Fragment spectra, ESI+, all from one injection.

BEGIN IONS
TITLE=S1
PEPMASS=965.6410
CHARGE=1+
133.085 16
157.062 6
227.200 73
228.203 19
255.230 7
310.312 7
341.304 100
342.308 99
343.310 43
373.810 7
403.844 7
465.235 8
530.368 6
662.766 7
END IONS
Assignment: Best ion formula, uncertain: C46H97N2O14P2+. What was isolated is the M+2 isotope of that ion. RT = 23.9 min

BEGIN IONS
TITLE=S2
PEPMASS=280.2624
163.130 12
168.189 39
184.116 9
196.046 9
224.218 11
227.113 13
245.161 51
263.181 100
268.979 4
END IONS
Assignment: Best ion formula, uncertain: C18H34NO+. Some main peaks are unassigned, so the spectrum may be mixed. RT = 23.9 min

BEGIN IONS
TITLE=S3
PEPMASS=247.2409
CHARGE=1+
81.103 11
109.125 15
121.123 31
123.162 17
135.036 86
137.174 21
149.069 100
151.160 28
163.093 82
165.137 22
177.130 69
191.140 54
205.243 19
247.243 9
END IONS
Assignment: Ion formula C18H31+; adduct and structure open. This scan alone may not settle the call. Some main peaks are unassigned, so the spectrum may be mixed. RT = 23.9 min

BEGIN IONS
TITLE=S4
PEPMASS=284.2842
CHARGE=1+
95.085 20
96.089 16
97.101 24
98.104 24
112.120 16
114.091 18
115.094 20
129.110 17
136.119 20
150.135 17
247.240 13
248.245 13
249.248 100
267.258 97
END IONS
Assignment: Precursor loses NH3 to 267.258, H2O + NH3 to 249.248. RT = 24.0 min

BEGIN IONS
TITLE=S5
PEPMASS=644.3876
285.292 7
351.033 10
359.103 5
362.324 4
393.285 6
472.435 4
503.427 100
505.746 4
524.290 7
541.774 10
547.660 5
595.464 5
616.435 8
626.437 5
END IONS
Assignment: Best ion formula, uncertain: C33H59NO9P+. This scan alone may not settle the call. RT = 24.3 min

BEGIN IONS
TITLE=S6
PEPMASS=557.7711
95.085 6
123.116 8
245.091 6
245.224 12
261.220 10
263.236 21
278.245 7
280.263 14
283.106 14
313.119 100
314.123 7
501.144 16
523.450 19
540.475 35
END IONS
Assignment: By mass alone: 123.116 C9H15+, 95.085 C7H11+. RT = 24.5 min

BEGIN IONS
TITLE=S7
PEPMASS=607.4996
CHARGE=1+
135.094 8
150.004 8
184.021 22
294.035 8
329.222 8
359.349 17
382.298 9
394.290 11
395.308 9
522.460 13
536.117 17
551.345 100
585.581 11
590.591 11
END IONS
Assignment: Best ion formula, uncertain: C36H67N2O5+. This ion alone may not settle the call. RT = 24.6 min

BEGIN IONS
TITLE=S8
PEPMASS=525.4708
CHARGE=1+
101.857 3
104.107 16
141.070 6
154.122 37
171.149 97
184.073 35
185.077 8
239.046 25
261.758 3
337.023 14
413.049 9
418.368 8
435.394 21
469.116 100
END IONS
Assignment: By mass alone: 154.122 C9H16NO+, 141.070 C11H9+, 104.107 C5H14NO+. Possible markers: 104.107 (choline). RT = 24.7 min

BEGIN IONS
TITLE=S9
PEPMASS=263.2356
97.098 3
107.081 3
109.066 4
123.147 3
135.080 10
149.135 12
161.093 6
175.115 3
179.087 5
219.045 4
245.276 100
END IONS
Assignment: Ion formula C18H31O+; adduct and structure open. This scan alone may not settle the call. Some main peaks are unassigned, so the spectrum may be mixed. RT = 24.8 min

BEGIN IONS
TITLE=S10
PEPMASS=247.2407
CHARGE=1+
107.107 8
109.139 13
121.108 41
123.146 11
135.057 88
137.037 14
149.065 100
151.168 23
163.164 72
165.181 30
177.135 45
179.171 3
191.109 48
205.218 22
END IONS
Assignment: Ion formula C18H31+; adduct and structure open. This scan alone may not settle the call. Some main peaks are unassigned, so the spectrum may be mixed. RT = 25.0 min

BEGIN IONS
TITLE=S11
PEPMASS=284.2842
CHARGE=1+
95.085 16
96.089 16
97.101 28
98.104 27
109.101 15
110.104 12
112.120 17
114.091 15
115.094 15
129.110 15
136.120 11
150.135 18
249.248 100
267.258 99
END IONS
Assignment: Precursor loses NH3 to 267.258, H2O + NH3 to 249.248. RT = 25.1 min

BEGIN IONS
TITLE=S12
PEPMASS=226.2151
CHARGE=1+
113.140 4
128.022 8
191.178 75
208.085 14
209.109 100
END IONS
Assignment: Best ion formula, uncertain: C14H28NO+. Some main peaks are unassigned, so the spectrum may be mixed. RT = 25.2 min

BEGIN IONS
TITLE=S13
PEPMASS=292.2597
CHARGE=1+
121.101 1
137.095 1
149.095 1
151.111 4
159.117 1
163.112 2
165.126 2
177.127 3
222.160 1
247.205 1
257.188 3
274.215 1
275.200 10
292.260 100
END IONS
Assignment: Not annotated. RT = 25.9 min

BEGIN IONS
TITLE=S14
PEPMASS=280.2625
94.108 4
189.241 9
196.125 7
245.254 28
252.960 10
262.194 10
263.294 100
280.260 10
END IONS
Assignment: Ion formula C18H34NO+; adduct and structure open. This scan alone may not settle the call. Some main peaks are unassigned, so the spectrum may be mixed. RT = 26.0 min

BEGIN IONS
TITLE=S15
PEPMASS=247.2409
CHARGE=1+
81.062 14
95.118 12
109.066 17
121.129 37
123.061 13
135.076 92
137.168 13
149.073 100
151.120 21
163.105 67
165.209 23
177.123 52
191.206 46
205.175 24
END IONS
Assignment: Ion formula C18H31+; adduct and structure open. This scan alone may not settle the call. Some main peaks are unassigned, so the spectrum may be mixed. RT = 26.1 min

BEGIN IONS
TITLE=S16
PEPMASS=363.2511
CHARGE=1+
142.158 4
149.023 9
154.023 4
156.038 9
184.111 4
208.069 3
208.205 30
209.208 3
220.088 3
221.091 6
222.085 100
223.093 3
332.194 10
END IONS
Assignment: Ion formula C22H35O4+; adduct and structure open. This scan alone may not settle the call. Some main peaks are unassigned, so the spectrum may be mixed. RT = 26.2 min

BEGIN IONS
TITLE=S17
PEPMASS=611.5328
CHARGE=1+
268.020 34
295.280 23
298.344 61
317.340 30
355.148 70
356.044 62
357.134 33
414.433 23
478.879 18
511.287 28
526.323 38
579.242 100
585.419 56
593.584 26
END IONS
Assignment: Reads as siloxane background ion. This scan alone may not settle the call. RT = 26.4 min

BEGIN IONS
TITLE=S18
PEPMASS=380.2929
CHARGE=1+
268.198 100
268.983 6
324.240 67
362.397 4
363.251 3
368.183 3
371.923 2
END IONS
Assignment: Ion formula C26H38NO+; adduct and structure open. This scan alone may not settle the call. Some main peaks are unassigned, so the spectrum may be mixed. RT = 26.4 min

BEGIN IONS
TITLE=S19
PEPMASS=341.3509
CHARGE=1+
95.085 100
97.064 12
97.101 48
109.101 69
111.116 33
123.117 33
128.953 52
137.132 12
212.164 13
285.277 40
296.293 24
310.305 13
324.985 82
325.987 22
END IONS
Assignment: Best ion formula, uncertain: C21H45N2O+. RT = 26.7 min.
Structure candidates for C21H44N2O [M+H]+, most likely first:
N-[3-(dimethylamino)propyl]hexadecanamide, CCCCCCCCCCCCCCCC(=O)NCCCN(C)C (0.15)
none of these (0.85)

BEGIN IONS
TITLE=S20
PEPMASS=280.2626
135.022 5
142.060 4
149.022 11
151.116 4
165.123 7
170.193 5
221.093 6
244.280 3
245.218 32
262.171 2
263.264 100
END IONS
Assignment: Ion formula C18H34NO+; adduct and structure open. This scan alone may not settle the call. Some main peaks are unassigned, so the spectrum may be mixed. RT = 27.1 min

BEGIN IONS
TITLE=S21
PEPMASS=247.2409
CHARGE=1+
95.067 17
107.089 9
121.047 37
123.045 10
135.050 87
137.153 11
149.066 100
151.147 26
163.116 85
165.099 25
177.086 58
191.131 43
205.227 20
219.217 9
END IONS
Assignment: Ion formula C18H31+; adduct and structure open. This scan alone may not settle the call. Some main peaks are unassigned, so the spectrum may be mixed. RT = 27.1 min

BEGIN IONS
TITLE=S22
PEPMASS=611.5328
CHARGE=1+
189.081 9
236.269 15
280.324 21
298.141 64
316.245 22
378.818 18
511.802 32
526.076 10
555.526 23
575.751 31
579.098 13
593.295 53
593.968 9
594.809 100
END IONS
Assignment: Reads as siloxane background ion. This scan alone may not settle the call. RT = 27.4 min

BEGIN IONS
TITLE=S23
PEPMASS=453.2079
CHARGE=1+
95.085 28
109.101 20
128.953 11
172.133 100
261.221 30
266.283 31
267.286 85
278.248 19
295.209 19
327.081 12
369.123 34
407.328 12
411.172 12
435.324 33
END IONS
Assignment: By mass alone: 109.101 C8H13+, 95.085 C7H11+. RT = 27.6 min

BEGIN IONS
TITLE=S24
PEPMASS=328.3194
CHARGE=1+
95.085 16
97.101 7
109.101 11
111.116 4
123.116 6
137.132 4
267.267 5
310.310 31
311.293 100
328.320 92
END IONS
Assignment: Likely NAE 18:0, CCCCCCCCCCCCCCCCCC(=O)NCCO or a close isomer (C20H41NO2, [M+H]+). Class: Organonitrogen compounds. RT = 27.7 min.
Structure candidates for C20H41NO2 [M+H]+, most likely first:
NAE 18:0, CCCCCCCCCCCCCCCCCC(=O)NCCO (0.70)
none of these (0.30)

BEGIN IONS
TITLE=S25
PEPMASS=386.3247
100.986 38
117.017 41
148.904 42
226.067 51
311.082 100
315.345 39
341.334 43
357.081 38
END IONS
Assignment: Best ion formula, uncertain: C22H44NO4+. RT = 27.7 min

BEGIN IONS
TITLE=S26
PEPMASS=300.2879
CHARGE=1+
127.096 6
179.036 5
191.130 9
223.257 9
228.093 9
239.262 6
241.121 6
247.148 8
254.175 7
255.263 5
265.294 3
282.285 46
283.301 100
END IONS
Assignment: Best ion formula, uncertain: C18H38NO2+. Some main peaks are unassigned, so the spectrum may be mixed. RT = 27.8 min

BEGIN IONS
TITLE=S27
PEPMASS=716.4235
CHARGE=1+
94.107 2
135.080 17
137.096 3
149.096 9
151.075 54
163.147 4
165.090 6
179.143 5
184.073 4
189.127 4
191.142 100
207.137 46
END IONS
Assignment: Best ion formula, uncertain: C42H58N3O7+. RT = 27.9 min.
Structure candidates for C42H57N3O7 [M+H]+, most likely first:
Cc1cc(C(C)(C)C)c(O)c(C)c1Cn1c(=O)n(Cc2c(C)cc(C(C)(C)C)c(O)c2C)c(=O)n(Cc2c(C)c(O)c(C(C)(C)C)c(O)c2C)c1=O (in silico) (0.16)
none of these (0.84)

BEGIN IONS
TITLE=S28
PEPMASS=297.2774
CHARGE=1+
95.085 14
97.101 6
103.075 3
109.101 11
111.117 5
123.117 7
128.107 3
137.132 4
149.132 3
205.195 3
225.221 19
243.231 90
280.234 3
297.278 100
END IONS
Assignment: Best ion formula, uncertain: C19H37O2+. RT = 28.1 min.
Structure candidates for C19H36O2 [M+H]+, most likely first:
cyclobutyl pentadecanoate, CCCCCCCCCCCCCCC(=O)OC1CCC1 (0.27)
none of these (0.73)

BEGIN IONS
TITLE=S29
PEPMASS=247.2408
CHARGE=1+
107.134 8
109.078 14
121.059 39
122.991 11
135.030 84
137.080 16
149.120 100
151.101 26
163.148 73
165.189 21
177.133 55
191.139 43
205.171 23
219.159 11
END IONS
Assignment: Ion formula C18H31+; adduct and structure open. This scan alone may not settle the call. Some main peaks are unassigned, so the spectrum may be mixed. RT = 28.2 min

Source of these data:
Source: Mus musculus
Mass spectrometer: LTQ Orbitrap Velos
Time: 6 days
Extract: MPLEx chloroform/methanol, lipid phase
Strain: C57BL/6J
Material: brain cortex
Method: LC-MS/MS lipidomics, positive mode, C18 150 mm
Treatment: mock (PBS)
Study: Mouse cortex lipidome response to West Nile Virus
Keywords: omics, lipidomics, WNV
MassIVE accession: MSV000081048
